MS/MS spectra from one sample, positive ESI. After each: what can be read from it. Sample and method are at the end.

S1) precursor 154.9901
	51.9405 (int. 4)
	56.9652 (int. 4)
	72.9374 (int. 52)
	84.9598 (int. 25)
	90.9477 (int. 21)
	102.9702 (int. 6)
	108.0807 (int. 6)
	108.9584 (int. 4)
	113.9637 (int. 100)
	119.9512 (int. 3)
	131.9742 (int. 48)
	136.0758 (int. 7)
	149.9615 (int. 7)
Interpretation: Likely inorganic or metal-containing ion. Observed at 0.2 min.

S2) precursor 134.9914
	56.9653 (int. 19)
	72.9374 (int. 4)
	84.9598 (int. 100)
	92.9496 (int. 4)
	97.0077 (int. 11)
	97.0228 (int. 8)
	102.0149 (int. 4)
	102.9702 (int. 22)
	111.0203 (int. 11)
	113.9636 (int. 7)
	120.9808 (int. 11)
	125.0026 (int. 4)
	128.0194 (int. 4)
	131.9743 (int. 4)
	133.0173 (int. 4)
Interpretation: Likely inorganic or metal-containing ion. This scan alone may not settle the call. Observed at 0.2 min.

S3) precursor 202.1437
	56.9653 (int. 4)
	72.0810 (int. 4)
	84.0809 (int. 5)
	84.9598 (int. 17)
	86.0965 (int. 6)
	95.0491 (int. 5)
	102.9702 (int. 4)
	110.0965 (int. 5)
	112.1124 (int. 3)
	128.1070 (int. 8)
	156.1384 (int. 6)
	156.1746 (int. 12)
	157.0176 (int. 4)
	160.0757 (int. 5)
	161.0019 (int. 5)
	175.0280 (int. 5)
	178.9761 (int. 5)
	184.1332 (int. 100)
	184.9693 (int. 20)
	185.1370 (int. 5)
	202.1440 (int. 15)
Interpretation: Best ion formula, uncertain: C10H20NO3+. Observed at 0.2 min.
Assigned peaks: 72.0810: C4H10N+ (loss of C6H10O3) | 84.0809: C5H10N+ (loss of C5H10O3) | 86.0965: C5H12N+ (loss of C5H8O3) | 95.0491: C6H7O+ (loss of C4H13NO2) | 110.0965: C7H12N+ (loss of C3H8O3) | 128.1070: C7H14NO+ (loss of C3H6O2) | 156.1384: C9H18NO+ (loss of CH2O2) | 184.1332: C10H18NO2+ (loss of H2O) | 202.1440: C10H20NO3+ precursor

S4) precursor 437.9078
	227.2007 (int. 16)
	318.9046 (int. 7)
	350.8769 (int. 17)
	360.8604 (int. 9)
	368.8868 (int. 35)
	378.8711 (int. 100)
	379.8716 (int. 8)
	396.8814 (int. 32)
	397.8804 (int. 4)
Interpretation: Likely inorganic or metal-containing ion. Observed at 0.2 min.

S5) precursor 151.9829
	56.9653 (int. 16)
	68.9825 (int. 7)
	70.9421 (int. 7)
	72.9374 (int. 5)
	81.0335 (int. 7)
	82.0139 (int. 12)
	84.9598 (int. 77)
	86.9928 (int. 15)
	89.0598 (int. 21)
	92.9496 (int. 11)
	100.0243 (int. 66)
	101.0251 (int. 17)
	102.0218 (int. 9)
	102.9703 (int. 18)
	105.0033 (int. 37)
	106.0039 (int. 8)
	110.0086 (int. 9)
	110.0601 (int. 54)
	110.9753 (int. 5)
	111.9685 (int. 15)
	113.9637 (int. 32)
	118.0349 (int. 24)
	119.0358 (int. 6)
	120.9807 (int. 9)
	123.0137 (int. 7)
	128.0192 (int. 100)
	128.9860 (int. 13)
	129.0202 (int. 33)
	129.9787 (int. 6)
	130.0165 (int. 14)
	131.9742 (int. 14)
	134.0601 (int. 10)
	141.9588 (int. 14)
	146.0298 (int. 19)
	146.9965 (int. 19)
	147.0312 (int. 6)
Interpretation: Not annotated. Observed at 0.2 min.

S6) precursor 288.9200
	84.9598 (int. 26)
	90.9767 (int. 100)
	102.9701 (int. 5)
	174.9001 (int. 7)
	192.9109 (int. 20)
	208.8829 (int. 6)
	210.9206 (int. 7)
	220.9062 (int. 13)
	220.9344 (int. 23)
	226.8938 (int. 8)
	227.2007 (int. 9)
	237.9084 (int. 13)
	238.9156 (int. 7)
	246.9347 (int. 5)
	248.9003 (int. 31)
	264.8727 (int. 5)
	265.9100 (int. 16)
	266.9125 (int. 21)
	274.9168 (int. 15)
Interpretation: Likely inorganic or metal-containing ion. Observed at 0.2 min.

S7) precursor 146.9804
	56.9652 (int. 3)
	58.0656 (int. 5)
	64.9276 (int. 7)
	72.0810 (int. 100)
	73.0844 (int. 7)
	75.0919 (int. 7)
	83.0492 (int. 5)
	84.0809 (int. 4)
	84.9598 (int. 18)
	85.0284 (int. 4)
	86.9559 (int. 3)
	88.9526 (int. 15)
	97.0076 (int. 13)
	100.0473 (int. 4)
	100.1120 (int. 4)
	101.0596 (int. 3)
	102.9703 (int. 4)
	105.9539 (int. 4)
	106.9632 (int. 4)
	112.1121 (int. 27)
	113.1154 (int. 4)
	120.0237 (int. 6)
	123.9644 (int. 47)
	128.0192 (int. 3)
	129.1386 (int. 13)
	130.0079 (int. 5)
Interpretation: Likely inorganic or metal-containing ion. This scan alone may not settle the call. Observed at 0.2 min.

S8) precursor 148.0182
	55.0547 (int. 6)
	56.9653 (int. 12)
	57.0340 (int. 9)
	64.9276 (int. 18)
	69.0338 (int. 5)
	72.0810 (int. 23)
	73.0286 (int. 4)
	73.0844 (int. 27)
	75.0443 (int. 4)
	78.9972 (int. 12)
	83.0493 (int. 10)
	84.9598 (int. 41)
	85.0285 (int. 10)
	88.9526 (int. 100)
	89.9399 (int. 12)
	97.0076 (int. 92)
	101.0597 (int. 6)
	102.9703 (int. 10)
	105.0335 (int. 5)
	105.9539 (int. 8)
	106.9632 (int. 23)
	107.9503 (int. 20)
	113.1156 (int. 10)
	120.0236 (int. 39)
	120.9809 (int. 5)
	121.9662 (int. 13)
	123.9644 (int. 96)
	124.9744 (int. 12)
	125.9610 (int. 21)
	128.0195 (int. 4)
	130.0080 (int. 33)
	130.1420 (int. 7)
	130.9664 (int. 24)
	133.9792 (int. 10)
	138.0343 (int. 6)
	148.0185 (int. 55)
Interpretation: Mass differences fit H2O to 130.0080, CO to 120.0236. By mass alone: 85.0285 C4H5O2+, 83.0493 C5H7O+, 57.0340 C3H5O+, 55.0547 C4H7+. Observed at 0.2 min.

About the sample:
Sample origin: Homo sapiens
MS platform: Q Exactive
Study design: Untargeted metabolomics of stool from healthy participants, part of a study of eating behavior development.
Extract: ethanol-water (9:1)
Method: C18 RP-UHPLC, Q Exactive, positive mode
Material: stool
Clinical group: healthy
Dataset: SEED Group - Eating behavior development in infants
